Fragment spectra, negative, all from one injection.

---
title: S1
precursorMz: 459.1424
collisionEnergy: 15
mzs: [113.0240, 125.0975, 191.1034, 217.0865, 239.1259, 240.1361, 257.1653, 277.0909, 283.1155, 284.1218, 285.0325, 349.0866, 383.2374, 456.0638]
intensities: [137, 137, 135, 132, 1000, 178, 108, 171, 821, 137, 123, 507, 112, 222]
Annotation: Formula: undetermined. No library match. Retention 209 s.

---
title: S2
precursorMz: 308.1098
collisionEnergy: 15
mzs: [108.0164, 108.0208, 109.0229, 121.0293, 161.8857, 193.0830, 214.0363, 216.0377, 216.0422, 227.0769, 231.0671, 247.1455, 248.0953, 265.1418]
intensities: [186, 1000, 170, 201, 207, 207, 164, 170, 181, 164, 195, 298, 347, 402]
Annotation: Formula: undetermined. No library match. Retention 212 s.

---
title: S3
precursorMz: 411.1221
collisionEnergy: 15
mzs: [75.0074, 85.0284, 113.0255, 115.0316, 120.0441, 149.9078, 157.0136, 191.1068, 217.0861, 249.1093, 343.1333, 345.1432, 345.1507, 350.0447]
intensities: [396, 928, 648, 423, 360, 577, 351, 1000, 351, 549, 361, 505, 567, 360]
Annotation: Formula: undetermined. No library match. Retention 222 s.

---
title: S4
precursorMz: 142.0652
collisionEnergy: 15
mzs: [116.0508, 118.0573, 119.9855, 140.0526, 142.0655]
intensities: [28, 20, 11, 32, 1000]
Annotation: Tentative composition C10H8N-. Retention 224 s.

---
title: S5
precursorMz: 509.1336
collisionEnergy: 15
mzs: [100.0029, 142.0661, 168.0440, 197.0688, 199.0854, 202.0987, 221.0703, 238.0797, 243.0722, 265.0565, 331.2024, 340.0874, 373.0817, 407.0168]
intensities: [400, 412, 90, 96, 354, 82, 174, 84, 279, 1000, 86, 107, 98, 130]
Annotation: Tentative formulas, best first: C22H26N2O10P-, score 0.20. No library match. Retention 225 s.

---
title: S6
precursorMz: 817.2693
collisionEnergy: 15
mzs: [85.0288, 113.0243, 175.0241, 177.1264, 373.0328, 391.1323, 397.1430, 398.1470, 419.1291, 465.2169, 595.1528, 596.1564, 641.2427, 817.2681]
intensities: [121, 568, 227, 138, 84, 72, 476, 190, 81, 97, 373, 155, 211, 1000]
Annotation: Losses from the precursor: C6H8O6 to 641.2427. Formula: undetermined. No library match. Retention 229 s.

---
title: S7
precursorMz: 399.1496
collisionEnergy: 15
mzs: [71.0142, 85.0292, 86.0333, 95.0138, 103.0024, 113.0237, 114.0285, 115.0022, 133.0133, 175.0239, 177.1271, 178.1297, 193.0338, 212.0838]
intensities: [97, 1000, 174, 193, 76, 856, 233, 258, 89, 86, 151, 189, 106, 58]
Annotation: Formula: undetermined. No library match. Retention 232 s.

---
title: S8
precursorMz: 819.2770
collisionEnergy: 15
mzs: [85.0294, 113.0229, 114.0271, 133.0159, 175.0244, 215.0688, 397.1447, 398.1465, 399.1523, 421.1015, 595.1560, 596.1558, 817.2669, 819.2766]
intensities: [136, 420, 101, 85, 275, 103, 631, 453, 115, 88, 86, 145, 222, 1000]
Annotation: Formula: undetermined. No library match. Retention 234 s.

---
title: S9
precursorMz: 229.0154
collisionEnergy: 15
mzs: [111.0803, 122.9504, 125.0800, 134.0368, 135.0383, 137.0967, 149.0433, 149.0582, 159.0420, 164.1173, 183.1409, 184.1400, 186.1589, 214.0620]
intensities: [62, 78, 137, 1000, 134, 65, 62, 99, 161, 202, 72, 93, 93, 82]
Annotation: C9H9O5S-; most likely C9H10O5S as [M-H]-. No structure assigned. Class: Organic sulfuric acids and derivatives. This scan alone may not settle the call. Confidence 0.90. Retention 237 s.
Ranked candidates for C9H10O5S [M-H]-: 4-vinylguaiacol sulfate, C=Cc1ccc(OS(=O)(=O)O)c(OC)c1 (0.42); not listed (0.58)

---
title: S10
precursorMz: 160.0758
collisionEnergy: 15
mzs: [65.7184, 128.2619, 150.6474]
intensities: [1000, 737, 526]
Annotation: Tentative composition C10H10NO-. This scan alone may not settle the call. Some main peaks are unassigned, so the spectrum may be mixed. Retention 240 s.

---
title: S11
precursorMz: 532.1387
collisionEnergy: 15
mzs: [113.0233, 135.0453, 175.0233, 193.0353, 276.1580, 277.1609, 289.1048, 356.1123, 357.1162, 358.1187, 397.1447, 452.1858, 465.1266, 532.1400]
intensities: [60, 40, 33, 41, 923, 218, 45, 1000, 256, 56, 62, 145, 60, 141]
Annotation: Losses from the precursor: SO3 to 452.1858. Tentative formulas, best first: C24H26N3O9S-, score 0.08. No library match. Retention 248 s.

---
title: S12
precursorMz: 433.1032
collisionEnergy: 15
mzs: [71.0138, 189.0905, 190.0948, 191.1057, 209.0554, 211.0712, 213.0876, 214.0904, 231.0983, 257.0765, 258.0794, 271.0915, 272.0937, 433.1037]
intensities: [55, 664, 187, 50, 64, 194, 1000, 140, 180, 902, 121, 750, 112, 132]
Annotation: Tentative formulas, best first: C15H21N4O9S-, score 0.22. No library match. Retention 260 s.

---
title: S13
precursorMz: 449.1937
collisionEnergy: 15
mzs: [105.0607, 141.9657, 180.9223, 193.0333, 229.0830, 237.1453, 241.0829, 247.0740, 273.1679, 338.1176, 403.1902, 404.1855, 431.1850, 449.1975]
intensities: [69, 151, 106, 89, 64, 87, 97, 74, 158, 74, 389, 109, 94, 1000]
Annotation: Losses from the precursor: H2O to 431.1850, CH2O2 to 403.1902. Formula: undetermined. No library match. Retention 270 s.

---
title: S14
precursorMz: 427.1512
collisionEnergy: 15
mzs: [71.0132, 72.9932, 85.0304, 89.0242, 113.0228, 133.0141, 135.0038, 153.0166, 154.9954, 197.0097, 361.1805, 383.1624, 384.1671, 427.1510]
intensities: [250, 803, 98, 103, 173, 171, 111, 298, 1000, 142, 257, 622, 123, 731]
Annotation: Losses from the precursor: CO2 to 383.1624. Tentative formulas, best first: C22H23N2O7-, score 0.43. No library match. Retention 284 s.

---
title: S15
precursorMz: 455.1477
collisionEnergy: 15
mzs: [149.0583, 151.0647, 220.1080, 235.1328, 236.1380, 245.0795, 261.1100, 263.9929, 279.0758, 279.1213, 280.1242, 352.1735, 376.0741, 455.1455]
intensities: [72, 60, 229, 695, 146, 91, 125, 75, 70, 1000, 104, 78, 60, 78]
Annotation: Formula: undetermined. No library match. Retention 312 s.

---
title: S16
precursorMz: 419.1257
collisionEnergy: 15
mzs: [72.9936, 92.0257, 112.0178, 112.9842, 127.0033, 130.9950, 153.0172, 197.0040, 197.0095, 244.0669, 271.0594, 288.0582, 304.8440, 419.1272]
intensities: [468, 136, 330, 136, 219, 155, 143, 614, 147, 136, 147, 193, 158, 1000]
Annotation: Formula: undetermined. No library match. Retention 317 s.

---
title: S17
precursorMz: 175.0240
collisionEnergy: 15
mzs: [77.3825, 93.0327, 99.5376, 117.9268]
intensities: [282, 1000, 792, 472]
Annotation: Tentative composition C6H7O6-. Possibly formed in the source. Some main peaks are unassigned, so the spectrum may be mixed. Retention 319 s.

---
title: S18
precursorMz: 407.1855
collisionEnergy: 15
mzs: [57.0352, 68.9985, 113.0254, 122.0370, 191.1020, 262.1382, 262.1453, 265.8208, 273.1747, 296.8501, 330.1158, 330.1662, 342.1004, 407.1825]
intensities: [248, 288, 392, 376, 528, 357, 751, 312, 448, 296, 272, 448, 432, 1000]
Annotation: Formula: undetermined. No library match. Retention 322 s.

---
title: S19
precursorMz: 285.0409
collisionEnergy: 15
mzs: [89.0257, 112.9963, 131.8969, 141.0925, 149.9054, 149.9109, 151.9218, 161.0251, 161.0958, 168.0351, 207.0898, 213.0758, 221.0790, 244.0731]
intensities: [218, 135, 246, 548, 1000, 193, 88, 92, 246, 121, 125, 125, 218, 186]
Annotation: The ion is C12H13O6S-. This scan alone may not settle the call. Some main peaks are unassigned, so the spectrum may be mixed. Retention 327 s.

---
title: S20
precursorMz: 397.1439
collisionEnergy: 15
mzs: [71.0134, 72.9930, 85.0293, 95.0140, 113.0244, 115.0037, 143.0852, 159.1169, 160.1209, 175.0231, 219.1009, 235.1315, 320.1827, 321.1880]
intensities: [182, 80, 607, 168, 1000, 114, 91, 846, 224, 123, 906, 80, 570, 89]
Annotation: Formula: undetermined. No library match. Retention 345 s.

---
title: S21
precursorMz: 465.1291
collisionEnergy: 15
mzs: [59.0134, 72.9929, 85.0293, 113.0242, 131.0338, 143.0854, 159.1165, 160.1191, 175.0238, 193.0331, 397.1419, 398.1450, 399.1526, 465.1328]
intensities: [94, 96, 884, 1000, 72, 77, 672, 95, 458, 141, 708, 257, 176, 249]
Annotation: Formula: undetermined. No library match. Retention 345 s.

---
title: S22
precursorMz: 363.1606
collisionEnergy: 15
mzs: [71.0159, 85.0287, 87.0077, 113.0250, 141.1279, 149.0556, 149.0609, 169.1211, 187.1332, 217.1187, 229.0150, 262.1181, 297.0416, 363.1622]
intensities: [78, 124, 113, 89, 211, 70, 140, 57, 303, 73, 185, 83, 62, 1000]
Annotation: Formula: undetermined. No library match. Retention 355 s.

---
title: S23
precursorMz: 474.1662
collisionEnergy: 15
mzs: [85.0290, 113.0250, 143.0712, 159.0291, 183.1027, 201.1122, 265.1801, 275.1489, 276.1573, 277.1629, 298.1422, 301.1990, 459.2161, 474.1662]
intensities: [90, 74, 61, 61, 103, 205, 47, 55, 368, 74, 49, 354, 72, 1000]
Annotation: Formula: undetermined. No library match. Retention 357 s.

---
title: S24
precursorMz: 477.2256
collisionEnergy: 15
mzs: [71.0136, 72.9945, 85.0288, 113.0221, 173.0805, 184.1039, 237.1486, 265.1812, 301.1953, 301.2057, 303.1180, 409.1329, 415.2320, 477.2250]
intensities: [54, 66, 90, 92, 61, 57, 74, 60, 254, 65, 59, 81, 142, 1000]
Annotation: Losses from the precursor: C6H8O6 to 301.1953. Formula: undetermined. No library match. Retention 359 s.

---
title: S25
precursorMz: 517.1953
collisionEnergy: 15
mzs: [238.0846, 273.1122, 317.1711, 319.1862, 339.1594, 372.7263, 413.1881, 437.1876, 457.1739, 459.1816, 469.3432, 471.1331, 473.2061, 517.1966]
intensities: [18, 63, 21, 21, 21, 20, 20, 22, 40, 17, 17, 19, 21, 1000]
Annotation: Losses from the precursor: CO2 to 473.2061, C2H4O2 to 457.1739. Formula: undetermined. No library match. Retention 361 s.

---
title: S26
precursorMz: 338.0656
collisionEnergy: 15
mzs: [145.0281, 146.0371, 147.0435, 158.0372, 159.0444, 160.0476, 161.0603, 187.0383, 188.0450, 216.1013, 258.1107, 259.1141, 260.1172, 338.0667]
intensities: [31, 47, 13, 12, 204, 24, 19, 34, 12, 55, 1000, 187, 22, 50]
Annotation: Losses from the precursor: SO3 to 258.1107. Tentative formulas, best first: C10H16N3O8S-, score 0.19. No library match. Retention 365 s.

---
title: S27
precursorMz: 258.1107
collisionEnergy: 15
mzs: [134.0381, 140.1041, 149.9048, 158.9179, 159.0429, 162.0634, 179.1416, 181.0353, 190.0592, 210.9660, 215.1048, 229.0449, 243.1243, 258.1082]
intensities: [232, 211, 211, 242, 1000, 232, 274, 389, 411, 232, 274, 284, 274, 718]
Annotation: Losses from the precursor: HNCO to 215.1048. Tentative formulas, best first: C13H15F3NO-, score 0.12. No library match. Retention 367 s.

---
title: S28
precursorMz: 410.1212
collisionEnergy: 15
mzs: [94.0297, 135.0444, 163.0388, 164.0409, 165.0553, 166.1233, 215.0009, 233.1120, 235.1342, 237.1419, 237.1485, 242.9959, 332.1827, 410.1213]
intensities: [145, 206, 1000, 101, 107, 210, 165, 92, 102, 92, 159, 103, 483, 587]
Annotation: Formula: undetermined. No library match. Retention 378 s.

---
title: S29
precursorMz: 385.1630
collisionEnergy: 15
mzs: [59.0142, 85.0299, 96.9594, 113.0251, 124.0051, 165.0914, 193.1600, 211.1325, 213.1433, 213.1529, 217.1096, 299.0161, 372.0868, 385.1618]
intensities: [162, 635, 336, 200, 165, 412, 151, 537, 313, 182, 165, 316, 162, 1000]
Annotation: Formula: undetermined. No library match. Retention 379 s.

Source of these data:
Instrument: Waters SYNAPT G2-S
